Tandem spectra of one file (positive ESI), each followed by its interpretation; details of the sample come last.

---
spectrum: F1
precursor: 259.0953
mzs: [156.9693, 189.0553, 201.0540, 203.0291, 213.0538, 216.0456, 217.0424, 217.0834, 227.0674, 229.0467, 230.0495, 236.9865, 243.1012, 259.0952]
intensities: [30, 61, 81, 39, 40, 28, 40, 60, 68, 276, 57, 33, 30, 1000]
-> Best ion formula, uncertain: C15H15O4+. Retention time: 0.4 min.

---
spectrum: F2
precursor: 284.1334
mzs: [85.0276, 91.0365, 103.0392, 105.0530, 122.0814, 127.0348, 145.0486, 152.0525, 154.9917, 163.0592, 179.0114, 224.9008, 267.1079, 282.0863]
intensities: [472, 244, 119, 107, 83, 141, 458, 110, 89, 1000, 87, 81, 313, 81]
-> Best ion formula, uncertain: C10H22NO8+. Estimated probability 0.58. Retention time: 0.4 min.
Assigned peaks: m/z 267.1079 C10H19O8+ (loss of NH3) | m/z 163.0592 C6H11O5+ | m/z 145.0486 C6H9O4+ | m/z 105.0530 C4H9O3+ | m/z 103.0392 C4H7O3+ | m/z 85.0276 C4H5O2+

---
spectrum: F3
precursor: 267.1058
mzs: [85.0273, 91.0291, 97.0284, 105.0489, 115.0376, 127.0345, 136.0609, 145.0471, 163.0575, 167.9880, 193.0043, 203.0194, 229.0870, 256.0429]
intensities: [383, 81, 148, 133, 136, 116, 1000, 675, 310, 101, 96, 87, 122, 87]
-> The ion is C10H19O8+. This scan alone may not settle the call. Much of the strong signal is not assigned to this ion. Retention time: 0.4 min.

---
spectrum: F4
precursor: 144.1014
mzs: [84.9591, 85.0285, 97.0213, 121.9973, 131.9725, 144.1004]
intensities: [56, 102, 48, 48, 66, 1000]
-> Best ion formula, uncertain: C7H14NO2+. Retention time: 0.5 min.

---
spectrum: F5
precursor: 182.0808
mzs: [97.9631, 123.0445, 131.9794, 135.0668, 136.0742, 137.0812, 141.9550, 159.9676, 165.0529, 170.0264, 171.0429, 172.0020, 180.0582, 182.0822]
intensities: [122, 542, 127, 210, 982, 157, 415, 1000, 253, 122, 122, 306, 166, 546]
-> C9H12NO3+; most likely C9H11NO3 as [M+H]+. No structure assigned. Much of the strong signal is not assigned to this ion. Retention time: 0.5 min.

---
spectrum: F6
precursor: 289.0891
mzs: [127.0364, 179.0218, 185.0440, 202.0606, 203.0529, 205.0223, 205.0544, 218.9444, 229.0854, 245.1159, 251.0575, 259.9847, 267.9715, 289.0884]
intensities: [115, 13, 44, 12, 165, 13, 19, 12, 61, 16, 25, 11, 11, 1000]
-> Best ion formula, uncertain: C10H18NaO8+. Estimated probability 0.58. Retention time: 0.5 min.
Assigned peaks: m/z 289.0884 C10H18NaO8+ (precursor) | m/z 203.0529 C6H12NaO6+ (loss of C4H6O2) | m/z 185.0440 C8H9O5+ | m/z 127.0364 C4H8NaO3+

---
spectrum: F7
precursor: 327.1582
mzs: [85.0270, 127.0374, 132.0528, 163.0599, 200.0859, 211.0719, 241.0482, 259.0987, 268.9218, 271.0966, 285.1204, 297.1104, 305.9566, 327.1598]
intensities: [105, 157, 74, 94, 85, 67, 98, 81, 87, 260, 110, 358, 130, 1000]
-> C20H23O4+; most likely C20H22O4 as [M+H]+. No structure assigned. Retention time: 0.5 min.

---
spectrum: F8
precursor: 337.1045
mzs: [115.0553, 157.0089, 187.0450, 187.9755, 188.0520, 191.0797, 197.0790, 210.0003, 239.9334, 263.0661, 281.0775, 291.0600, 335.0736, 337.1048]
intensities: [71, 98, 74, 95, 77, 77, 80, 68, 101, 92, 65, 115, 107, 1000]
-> Best ion formula, uncertain: C16H21N2O2S2+. This scan alone may not settle the call. Retention time: 0.6 min.

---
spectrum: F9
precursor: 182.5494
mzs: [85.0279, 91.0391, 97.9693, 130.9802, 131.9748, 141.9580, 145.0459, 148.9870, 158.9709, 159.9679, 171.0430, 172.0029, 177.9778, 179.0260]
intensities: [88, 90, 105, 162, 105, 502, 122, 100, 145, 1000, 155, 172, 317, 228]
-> Likely inorganic or metal-containing ion. Estimated probability 0.80. Retention time: 0.6 min.

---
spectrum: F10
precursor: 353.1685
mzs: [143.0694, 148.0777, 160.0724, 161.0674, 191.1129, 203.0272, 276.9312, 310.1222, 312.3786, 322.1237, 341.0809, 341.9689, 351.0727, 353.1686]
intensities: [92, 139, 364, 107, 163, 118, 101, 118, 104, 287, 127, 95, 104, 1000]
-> Best ion formula, uncertain: C17H25N2O6+. This scan alone may not settle the call. Retention time: 0.6 min.

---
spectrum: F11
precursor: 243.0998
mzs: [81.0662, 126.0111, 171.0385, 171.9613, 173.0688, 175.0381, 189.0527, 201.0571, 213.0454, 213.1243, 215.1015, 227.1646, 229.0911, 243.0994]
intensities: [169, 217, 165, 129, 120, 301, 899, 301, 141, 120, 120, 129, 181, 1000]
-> The ion is C15H15O3+. This scan alone may not settle the call. Retention time: 0.7 min.

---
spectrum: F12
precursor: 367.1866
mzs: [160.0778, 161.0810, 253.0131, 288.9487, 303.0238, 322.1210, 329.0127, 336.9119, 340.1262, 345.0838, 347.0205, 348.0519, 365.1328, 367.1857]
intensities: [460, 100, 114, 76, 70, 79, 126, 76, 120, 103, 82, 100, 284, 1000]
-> The ion is C18H27N2O6+. This scan alone may not settle the call. Much of the strong signal is not assigned to this ion. Retention time: 0.7 min.

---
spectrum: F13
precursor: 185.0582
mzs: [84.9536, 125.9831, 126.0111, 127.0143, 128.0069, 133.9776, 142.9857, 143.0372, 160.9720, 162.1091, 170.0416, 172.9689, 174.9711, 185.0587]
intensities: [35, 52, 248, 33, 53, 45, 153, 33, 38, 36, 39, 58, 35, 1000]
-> The ion is C7H10ClN4+. This scan alone may not settle the call. Retention time: 0.8 min.

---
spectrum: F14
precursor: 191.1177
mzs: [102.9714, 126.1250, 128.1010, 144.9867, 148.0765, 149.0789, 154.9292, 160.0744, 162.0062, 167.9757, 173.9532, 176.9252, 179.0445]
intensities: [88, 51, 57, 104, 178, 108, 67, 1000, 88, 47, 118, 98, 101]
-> C11H15N2O+; most likely C11H14N2O as [M+H]+. No structure assigned. Estimated probability 0.73. Retention time: 0.8 min.
Candidates for C11H14N2O [M+H]+, with the chance of each: alline, CN1CCC2(O)c3ccccc3NC12 (38%) | N-Methylserotonin, CNCCc1c[nH]c2ccc(O)cc12 (5%) | Norpsilocin, CNCCc1c[nH]c2cccc(O)c12 (4%) | none of these (53%)
Assigned peaks: m/z 160.0744 C10H10NO+ (loss of CH5N) | m/z 148.0765 C9H10NO+ (loss of C2H5N)

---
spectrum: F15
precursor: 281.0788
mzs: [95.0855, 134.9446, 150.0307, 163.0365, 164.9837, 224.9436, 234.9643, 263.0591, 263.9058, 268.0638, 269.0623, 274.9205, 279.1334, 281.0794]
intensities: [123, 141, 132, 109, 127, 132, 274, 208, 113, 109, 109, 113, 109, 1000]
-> Best ion formula, uncertain: C15H14NaO4+. This ion alone may not settle the call. Much of the strong signal is not assigned to this ion. Retention time: 0.8 min.

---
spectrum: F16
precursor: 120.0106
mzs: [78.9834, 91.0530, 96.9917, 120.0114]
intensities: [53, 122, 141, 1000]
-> Best ion formula, uncertain: C3H6NO2S+. This scan alone may not settle the call. Retention time: 0.9 min.

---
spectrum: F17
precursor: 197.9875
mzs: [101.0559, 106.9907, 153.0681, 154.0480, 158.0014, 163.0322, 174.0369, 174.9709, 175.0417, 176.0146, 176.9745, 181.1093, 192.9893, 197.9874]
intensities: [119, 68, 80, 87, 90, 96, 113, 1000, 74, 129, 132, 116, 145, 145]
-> Likely inorganic or metal-containing ion. This scan alone may not settle the call. Estimated probability 0.78. Retention time: 0.9 min.

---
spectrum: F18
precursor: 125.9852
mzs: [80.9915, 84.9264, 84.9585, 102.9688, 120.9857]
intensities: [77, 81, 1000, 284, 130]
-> Likely calcium adduct ion: CaC3H4NO2+. This scan alone may not settle the call. Estimated probability 0.87. Retention time: 0.9 min.

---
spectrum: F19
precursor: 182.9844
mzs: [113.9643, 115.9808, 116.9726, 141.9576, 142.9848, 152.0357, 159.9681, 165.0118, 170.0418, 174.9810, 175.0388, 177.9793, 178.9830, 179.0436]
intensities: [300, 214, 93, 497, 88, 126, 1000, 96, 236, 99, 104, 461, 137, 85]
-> Likely inorganic or metal-containing ion. This scan alone may not settle the call. Estimated probability 0.78. Retention time: 0.9 min.

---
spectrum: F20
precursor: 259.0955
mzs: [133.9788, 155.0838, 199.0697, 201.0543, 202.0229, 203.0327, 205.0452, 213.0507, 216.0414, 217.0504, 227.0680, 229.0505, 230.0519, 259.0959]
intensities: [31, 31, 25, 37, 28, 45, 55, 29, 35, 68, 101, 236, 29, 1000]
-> [M+H]+ of C15H14O4; a weak lead is Xanthoxyletin, COc1c2c(cc3oc(=O)ccc13)OC(C)(C)C=C2 or something close to it. Estimated probability 0.55. Retention time: 1.0 min.
Candidates for C15H14O4 [M+H]+, with the chance of each: Xanthoxyletin, COc1c2c(cc3oc(=O)ccc13)OC(C)(C)C=C2 (25%) | Alloxanthoxyletin, COc1cc2oc(=O)ccc2c2c1C=CC(C)(C)O2 (9%) | 4-methoxy-8,8-dimethylpyrano[2,3-f]chromen-2-one, COc1cc(=O)oc2c3c(ccc12)OC(C)(C)C=C3 (8%) | 5-Methoxyseselin, COc1cc2c(c3oc(=O)ccc13)C=CC(C)(C)O2 (5%) | none of these (53%)
Assigned peaks: m/z 259.0959 C15H15O4+ (precursor) | m/z 229.0505 C13H9O4+ (loss of C2H6) | m/z 227.0680 C14H11O3+ (loss of CH4O) | m/z 217.0504 C12H9O4+ (loss of C3H6) | m/z 203.0327 C11H7O4+ (loss of C4H8) | m/z 201.0543 C12H9O3+ (loss of C3H6O)

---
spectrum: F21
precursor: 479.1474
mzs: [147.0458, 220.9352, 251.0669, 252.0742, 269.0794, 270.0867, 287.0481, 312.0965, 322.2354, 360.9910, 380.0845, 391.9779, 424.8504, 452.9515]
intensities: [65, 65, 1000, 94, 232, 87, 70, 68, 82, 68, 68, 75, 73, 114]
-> The ion is C28H24NaO6+. This scan alone may not settle the call. Estimated probability 0.96. Retention time: 1.0 min.
Assigned peaks: m/z 251.0669 C14H12NaO3+

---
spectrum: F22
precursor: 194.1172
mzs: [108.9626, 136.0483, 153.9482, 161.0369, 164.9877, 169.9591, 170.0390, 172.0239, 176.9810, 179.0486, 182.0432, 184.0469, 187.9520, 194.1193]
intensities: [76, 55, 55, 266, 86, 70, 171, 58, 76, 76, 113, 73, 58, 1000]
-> Best ion formula, uncertain: C11H16NO2+. This scan alone may not settle the call. Retention time: 1.0 min.

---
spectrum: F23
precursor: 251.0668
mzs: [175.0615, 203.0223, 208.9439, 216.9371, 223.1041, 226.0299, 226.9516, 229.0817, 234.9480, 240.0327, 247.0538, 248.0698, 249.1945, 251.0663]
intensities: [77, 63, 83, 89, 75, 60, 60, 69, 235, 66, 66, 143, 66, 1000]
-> Best ion formula, uncertain: C14H12NaO3+. This ion alone may not settle the call. Retention time: 1.1 min.

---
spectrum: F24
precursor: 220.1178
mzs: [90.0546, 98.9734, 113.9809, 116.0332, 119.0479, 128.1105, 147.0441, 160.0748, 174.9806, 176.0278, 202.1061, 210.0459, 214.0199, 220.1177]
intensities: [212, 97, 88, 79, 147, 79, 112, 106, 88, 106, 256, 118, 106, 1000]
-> C9H18NO5+; most likely C9H17NO5 as [M+H]+. No structure assigned. Retention time: 1.1 min.

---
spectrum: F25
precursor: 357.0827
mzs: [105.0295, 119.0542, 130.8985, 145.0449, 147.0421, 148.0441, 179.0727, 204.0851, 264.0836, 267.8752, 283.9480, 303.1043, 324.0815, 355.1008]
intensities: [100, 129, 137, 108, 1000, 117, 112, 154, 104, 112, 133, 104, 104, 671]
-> The ion is C15H17O10+. This scan alone may not settle the call. Much of the strong signal is not assigned to this ion. Retention time: 1.2 min.

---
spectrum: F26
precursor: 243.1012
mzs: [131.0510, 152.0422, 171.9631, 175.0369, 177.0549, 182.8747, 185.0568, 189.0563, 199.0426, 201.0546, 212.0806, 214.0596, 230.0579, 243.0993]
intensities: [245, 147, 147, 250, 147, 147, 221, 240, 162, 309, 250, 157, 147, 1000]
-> Best ion formula, uncertain: C15H15O3+. Much of the strong signal is not assigned to this ion. Retention time: 1.2 min.

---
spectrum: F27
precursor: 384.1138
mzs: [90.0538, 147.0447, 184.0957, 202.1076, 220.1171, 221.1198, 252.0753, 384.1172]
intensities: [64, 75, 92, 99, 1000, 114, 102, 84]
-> The ion is C14H18N5O8+. Retention time: 1.2 min.

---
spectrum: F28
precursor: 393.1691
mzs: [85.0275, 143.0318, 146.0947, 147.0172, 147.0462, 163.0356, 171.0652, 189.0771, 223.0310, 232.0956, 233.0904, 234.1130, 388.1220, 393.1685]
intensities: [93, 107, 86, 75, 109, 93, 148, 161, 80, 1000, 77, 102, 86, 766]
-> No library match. Candidate ion formulas, none certain: C16H29N2O7S+ (82% of fragment height). Retention time: 1.3 min.

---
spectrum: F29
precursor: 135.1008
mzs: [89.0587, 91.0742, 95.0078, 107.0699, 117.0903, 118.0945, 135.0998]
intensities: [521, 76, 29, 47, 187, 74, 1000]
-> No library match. Candidate ion formulas, none certain: C6H15O3+ (79% of fragment height). The first would be C6H14O3 as [M+H]+. Under C6H15O3+: fragments: 117.0903 C6H13O2+, 107.0699 C4H11O3+, 91.0742 C4H11O2+, 89.0587 C4H9O2+. Losses from the precursor: H2O to 117.0903, C2H6O to 89.0587. Retention time: 1.3 min.

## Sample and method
Organism: Citrus sinensis
Mass spectrometer: maXis 4G
Preparation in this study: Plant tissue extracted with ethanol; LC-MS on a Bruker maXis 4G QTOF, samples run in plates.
This injection: hlb disease rating: 4.5; genotype: rootstock: 897 (Cleo x Flying Dragon Trifoliate); strain: Ruby Red; material: Roots; health: Sick
Study: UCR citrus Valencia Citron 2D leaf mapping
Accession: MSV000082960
